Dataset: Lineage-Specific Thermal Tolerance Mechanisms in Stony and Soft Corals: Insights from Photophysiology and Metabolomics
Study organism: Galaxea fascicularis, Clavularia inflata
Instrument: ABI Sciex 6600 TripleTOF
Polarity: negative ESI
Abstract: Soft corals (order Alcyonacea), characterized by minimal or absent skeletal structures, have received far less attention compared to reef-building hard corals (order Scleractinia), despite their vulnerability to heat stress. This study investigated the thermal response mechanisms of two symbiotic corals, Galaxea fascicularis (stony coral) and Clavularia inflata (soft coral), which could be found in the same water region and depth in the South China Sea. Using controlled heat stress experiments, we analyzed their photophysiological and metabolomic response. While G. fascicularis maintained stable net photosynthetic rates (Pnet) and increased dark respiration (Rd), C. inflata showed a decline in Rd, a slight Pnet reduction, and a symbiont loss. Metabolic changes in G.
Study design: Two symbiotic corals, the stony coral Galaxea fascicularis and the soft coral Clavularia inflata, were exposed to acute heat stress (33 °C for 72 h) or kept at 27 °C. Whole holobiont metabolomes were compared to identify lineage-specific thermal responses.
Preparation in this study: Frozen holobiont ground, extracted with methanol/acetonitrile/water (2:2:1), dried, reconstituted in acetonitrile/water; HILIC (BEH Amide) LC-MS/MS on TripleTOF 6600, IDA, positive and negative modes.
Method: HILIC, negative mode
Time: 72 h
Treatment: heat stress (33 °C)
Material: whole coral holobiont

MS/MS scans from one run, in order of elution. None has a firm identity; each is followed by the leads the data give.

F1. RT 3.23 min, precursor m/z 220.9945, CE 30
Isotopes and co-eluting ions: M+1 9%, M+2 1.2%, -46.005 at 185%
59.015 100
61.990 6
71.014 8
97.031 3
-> By mass alone: 59.015 C2H3O2-. Formula candidates: C7H9O4S2- (63% of fragment height); C6H5O9- (63% of fragment height). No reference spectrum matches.

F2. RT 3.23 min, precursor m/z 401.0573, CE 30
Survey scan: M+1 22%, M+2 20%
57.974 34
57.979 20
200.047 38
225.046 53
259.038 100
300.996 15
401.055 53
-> Formula candidates: C14H17N4O6S2- (88% of fragment height). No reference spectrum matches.

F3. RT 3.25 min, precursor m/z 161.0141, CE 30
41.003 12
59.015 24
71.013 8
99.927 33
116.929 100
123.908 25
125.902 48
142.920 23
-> Likely inorganic or metal-containing ion. (p = 0.80) The spectrum may be mixed.

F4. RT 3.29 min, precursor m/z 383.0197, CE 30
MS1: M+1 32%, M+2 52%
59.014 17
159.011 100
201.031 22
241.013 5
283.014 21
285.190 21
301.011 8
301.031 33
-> By mass alone: 59.014 C2H3O2-. Formula candidates: C14H11N2O9S- (88% of fragment height). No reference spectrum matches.

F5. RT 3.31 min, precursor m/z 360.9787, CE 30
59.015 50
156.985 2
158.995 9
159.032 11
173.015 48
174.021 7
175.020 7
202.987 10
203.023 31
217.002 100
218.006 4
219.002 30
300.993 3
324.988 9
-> By mass alone: 59.015 C2H3O2-. No confident formula. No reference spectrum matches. The spectrum may be mixed.

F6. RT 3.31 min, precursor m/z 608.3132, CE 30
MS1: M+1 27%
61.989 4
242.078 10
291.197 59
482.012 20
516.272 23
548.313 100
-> Formula candidates: C28H51NO11P- (86% of fragment height). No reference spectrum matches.

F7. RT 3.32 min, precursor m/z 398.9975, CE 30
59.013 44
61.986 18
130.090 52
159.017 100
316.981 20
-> By mass alone: 59.013 C2H3O2-. Formula candidates: C16H11BrF3N2O2- (87% of fragment height). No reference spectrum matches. The spectrum may be mixed.

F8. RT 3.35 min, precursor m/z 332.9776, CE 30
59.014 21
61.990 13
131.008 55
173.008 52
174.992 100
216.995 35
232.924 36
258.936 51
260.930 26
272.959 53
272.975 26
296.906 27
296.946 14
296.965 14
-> Mass differences fit C2H4O2 to 272.959. By mass alone: 59.014 C2H3O2-. No confident formula. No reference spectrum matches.

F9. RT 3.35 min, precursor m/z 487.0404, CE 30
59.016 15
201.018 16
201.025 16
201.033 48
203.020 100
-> Formula candidates: C22H16O11P- (86% of fragment height). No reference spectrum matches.

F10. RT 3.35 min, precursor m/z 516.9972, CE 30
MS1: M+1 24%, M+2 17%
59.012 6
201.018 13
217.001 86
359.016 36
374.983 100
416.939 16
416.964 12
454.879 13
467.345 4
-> Likely metal adduct ion. (p = 0.51)

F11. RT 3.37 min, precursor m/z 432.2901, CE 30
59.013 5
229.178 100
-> Ion formula probably C22H43NO5P-. This ion alone may not settle the call. Some main peaks are unassigned, so the spectrum may be mixed.

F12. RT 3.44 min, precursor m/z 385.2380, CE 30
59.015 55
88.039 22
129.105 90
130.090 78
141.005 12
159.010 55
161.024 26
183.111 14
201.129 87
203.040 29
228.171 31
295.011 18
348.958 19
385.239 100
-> By mass alone: 88.039 C3H6NO2-, 59.015 C2H3O2-. No confident formula. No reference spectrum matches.

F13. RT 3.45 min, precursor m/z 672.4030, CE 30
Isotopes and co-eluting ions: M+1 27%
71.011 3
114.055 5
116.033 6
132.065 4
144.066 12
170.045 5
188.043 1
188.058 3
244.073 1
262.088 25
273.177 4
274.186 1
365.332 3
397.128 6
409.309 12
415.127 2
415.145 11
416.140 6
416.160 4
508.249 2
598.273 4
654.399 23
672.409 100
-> Mass differences fit H2O to 654.399. By mass alone: 132.065 C5H10NO3-. No confident formula. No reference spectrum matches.

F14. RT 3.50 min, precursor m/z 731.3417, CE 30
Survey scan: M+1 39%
273.185 6 C18H25O2-
397.133 42 C15H25O12-
415.144 100 C15H27O13-
671.318 4
671.343 2
-> Ion formula probably C35H55O16-.

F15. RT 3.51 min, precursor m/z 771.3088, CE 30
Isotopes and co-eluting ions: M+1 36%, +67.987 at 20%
435.093 17 C20H19O11-
711.250 22 C33H43O17- (C3H8O lost)
711.292 100 C34H47O16- (C2H4O2 lost)
-> Ion formula probably C36H51O18-. This ion alone may not settle the call. (p = 0.65)

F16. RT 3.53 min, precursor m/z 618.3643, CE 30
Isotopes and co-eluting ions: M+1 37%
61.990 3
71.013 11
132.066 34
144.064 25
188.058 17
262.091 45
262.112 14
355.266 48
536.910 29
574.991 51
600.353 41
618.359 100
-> Mass differences fit H2O to 600.353. By mass alone: 132.066 C5H10NO3-, 71.013 C3H3O2-. No confident formula. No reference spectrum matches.

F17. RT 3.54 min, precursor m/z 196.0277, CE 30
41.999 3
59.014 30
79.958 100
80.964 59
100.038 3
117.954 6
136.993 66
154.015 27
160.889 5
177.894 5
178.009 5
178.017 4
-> By mass alone: 59.014 C2H3O2-. No confident formula. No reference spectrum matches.

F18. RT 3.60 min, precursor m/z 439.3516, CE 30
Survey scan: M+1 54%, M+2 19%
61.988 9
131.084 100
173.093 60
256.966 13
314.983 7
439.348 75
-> Formula candidates: C25H47N2O4- (77% of fragment height). Top candidate: [M-H]- of C25H48N2O4. Under C25H47N2O4-: fragment formulas: 173.093 C7H13N2O3-, 131.084 C5H11N2O2-. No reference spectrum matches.

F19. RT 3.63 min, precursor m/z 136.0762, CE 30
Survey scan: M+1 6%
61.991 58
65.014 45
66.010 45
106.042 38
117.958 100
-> Ion formula probably C8H10NO-. Some main peaks are unassigned, so the spectrum may be mixed.
